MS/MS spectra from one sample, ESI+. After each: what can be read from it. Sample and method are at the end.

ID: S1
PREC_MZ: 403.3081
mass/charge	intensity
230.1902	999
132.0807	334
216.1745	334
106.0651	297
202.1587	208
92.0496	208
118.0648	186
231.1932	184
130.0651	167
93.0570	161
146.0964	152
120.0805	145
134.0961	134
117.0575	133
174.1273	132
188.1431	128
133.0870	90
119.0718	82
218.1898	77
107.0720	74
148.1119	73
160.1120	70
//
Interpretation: Fragments with one fitting formula: 130.0651 C9H8N+, 118.0648 C8H8N+, 106.0651 C7H8N+, 92.0496 C6H6N+. Commonly read as 130.0651 (indole methylene), though other structures fit. Tentative formulas, best first: C28H39N2+ (score 0.11, explains 92%). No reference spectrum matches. Elutes at 441 s.

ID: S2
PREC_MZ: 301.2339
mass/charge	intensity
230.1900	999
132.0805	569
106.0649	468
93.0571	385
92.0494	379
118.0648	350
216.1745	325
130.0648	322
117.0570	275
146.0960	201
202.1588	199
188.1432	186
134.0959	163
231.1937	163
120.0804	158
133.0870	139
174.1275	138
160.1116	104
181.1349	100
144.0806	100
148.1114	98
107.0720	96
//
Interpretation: Fragments with one fitting formula: 106.0649 C7H8N+, 92.0494 C6H6N+. No confident formula. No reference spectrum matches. Elutes at 441 s.

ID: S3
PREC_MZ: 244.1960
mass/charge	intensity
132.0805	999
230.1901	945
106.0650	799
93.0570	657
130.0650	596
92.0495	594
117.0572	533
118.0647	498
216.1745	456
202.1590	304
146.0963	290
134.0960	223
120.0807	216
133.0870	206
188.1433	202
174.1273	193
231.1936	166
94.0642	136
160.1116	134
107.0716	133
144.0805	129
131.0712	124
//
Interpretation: No confident formula. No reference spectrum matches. Elutes at 442 s.

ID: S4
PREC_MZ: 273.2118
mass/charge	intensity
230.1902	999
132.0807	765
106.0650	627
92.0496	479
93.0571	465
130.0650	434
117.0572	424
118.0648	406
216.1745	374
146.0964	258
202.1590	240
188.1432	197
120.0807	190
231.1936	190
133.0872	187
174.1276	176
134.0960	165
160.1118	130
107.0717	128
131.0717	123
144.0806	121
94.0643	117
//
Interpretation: No confident formula. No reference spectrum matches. Elutes at 442 s.

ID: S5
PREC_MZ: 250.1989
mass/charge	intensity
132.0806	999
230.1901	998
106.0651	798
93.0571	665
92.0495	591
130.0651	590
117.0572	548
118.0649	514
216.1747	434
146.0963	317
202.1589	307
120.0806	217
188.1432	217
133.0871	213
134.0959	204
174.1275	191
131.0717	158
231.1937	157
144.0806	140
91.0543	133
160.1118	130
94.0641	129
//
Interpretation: No confident formula. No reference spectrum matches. Elutes at 444 s.

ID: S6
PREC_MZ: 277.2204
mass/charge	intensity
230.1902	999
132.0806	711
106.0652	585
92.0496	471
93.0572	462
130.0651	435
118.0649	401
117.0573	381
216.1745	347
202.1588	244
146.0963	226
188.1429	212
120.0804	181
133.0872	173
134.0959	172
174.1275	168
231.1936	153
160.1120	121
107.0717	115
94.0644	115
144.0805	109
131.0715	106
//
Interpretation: No confident formula. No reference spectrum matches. Elutes at 444 s.

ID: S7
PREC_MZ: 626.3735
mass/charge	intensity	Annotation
626.3745	999	precursor
302.2688	383	C17H36NO3+
266.2481	143	C17H32NO+
284.2587	134	C17H34NO2+
303.2724	77
623.0325	77
230.1903	76
85.0288	61	C4H5O2+
464.3212	59	C23H46NO8+
97.0286	50	C5H5O2+
91.0393	47	C3H7O3+
206.1021	46	C8H16NO5+
344.2791	40	C19H38NO4+
102.0550	31	C4H8NO2+
216.1750	31
224.1129	30	C8H18NO6+
127.0393	28	C6H7O3+
145.0490	27	C6H9O4+
285.2629	23
624.0342	22
446.3122	20	C23H44NO7+
248.2364	19	C17H30N+
//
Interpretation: Likely the lipid Hex2Cer 17:0;O2 (C29H55NO13, [M+H]+). Elutes at 445 s.

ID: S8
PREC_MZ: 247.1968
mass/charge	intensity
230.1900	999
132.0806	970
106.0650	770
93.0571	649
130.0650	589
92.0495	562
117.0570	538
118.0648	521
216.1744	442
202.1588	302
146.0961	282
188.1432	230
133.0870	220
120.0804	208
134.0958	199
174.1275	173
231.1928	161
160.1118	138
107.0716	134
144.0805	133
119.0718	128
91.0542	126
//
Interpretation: No confident formula. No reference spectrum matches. Elutes at 446 s.

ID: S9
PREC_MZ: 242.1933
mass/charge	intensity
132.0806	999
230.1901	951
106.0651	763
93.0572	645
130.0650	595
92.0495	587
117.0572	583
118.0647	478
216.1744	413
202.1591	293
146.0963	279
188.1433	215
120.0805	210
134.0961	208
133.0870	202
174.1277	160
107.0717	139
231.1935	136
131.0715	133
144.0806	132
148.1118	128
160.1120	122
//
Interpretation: No confident formula. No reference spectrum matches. Elutes at 447 s.

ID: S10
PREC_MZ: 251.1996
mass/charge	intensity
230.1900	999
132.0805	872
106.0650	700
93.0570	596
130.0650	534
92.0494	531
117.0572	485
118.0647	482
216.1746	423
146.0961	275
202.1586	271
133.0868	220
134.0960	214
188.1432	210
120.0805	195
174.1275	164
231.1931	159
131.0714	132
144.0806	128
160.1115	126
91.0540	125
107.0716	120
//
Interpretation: Fragments with one fitting formula: 91.0540 C7H7+. No confident formula. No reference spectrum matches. Elutes at 450 s.

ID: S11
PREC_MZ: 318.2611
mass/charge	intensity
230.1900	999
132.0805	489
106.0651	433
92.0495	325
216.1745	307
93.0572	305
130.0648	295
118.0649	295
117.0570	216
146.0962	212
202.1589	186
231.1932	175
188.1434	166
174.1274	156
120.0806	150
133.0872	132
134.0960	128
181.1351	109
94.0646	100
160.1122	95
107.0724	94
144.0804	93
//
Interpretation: Fragments with one fitting formula: 118.0649 C8H8N+, 106.0651 C7H8N+, 92.0495 C6H6N+. Tentative formulas, best first: C17H36NO4+ (score 0.14, explains 88%). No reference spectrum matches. Elutes at 451 s.

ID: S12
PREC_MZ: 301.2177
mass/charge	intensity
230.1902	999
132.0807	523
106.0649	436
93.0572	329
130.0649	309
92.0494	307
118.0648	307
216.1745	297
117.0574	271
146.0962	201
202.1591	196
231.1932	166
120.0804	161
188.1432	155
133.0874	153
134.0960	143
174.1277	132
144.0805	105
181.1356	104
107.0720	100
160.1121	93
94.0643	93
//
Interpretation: Fragments with one fitting formula: 92.0494 C6H6N+. No confident formula. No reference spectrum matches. Elutes at 451 s.

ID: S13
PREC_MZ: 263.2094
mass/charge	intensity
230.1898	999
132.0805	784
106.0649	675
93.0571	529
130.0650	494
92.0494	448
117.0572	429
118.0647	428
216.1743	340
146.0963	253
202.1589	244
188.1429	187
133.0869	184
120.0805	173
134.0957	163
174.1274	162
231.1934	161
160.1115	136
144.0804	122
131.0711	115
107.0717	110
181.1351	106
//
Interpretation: Fragments with one fitting formula: 118.0647 C8H8N+. No confident formula. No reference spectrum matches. Elutes at 453 s.

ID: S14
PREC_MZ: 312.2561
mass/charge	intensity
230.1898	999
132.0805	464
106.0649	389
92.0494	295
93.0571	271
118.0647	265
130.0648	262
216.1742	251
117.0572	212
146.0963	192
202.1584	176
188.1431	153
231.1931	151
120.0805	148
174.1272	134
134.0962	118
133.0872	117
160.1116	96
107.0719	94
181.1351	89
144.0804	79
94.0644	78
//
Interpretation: Fragments with one fitting formula: 106.0649 C7H8N+, 92.0494 C6H6N+. No confident formula. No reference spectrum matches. Elutes at 453 s.

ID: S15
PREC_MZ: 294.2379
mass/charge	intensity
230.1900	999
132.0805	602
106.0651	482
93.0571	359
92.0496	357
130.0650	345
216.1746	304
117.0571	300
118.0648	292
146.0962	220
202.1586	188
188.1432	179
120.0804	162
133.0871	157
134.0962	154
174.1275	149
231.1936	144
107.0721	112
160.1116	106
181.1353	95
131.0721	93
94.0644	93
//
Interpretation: Fragments with one fitting formula: 92.0496 C6H6N+. No confident formula. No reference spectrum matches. Elutes at 453 s.

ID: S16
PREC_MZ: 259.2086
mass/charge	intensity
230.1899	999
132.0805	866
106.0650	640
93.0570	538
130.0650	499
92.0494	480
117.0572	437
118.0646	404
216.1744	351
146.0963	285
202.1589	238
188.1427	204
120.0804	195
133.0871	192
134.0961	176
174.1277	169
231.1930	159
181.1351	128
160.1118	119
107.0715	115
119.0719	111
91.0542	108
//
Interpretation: No confident formula. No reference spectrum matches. Elutes at 456 s.

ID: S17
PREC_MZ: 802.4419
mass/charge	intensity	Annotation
802.4424	999	precursor
316.2847	878	C18H38NO3+
478.3371	290	C24H48NO8+
317.2880	166
298.2746	137	C18H36NO2+
358.2943	105	C20H40NO4+
640.3903	89	C30H58NO13+
145.0497	85	C6H9O4+
91.0389	80	C3H7O3+
460.3259	77	C24H46NO7+
85.0287	76	C4H5O2+
97.0285	72	C5H5O2+
479.3412	72
442.3167	69	C24H44NO6+
280.2629	69	C18H34NO+
127.0387	66	C6H7O3+
224.1127	61	C8H18NO6+
340.2859	49	C20H38NO3+
//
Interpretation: C36H68NO18+; most likely C36H67NO18 as [M+H]+. No structure assigned. Likely class: Sphingolipids. Elutes at 459 s.

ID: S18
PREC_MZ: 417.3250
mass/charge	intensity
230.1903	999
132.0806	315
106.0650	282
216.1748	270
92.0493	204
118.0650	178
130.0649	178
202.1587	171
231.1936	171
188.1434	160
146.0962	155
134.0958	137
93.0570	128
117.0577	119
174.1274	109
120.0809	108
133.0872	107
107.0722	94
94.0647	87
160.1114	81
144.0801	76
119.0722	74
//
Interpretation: Fragments with one fitting formula: 130.0649 C9H8N+, 118.0650 C8H8N+, 106.0650 C7H8N+, 94.0647 C6H8N+, 92.0493 C6H6N+. Commonly read as 130.0649 (indole methylene), though other structures fit. Tentative formulas, best first: C29H41N2+ (score 0.33, explains 95%). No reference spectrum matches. Elutes at 463 s.

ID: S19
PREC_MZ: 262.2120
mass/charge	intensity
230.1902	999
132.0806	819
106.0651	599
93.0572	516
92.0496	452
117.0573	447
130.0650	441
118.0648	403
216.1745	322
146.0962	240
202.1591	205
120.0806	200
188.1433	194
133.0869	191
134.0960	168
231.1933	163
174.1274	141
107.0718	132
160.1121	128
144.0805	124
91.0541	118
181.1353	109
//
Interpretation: No confident formula. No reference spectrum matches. Elutes at 466 s.

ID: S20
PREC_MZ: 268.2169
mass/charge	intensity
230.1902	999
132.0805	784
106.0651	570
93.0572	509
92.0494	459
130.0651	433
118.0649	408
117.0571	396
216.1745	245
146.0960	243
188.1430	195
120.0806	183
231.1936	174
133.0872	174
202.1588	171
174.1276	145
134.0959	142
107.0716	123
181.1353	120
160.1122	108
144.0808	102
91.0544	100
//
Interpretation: No confident formula. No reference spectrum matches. Elutes at 467 s.

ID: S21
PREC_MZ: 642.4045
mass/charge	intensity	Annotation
642.4051	999	precursor
640.3901	608
318.3004	309	C18H40NO3+
316.2847	234	C18H38NO3+
300.2892	122	C18H38NO2+
282.2789	117	C18H36NO+
298.2738	72	C18H36NO2+
85.0286	68	C4H5O2+
319.3038	61
97.0284	61	C5H5O2+
280.2636	59	C18H34NO+
224.1127	58	C8H18NO6+
317.2875	54
206.1024	52	C8H16NO5+
91.0389	50	C3H7O3+
127.0388	47	C6H7O3+
480.3531	46	C24H50NO8+
102.0551	39	C4H8NO2+
360.3107	38	C20H42NO4+
104.0704	34	C4H10NO2+
478.3380	33	C24H48NO8+
145.0500	30	C6H9O4+
//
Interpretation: C30H60NO13+; most likely C30H59NO13 as [M+H]+. No structure assigned. Elutes at 473 s.

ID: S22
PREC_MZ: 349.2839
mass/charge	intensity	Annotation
230.1902	999
132.0808	413
106.0651	351	C7H8N+
216.1744	246
118.0651	244	C8H8N+
92.0497	234	C6H6N+
93.0572	223
349.2846	221	precursor
130.0649	221	C9H8N+
146.0961	175
231.1931	168
117.0575	157
202.1587	153
188.1433	152
120.0804	150
174.1280	145
133.0875	119
94.0651	107	C6H8N+
134.0954	103
181.1354	100
91.0542	84	C7H7+
107.0721	75
//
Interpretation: C21H37N2O2+; most likely C21H36N2O2 as [M+H]+. No structure assigned. Elutes at 473 s.

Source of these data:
Sample origin: Xestospongia (sponge)
Study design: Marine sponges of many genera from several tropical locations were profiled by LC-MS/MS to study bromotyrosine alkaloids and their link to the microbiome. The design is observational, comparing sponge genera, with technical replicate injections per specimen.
Preparation in this study: Freeze-dried sponge tissue extracted in dichloromethane-methanol 1:1, resuspended in methanol; C18 reversed-phase UPLC, Bruker ImpactII Qq-TOF, positive ESI, data-dependent MS/MS.
Extract: dichloromethane-methanol (1:1)
Setting: Solomon Islands
Method: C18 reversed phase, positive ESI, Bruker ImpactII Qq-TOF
Material: frozen sponge tissue
Project: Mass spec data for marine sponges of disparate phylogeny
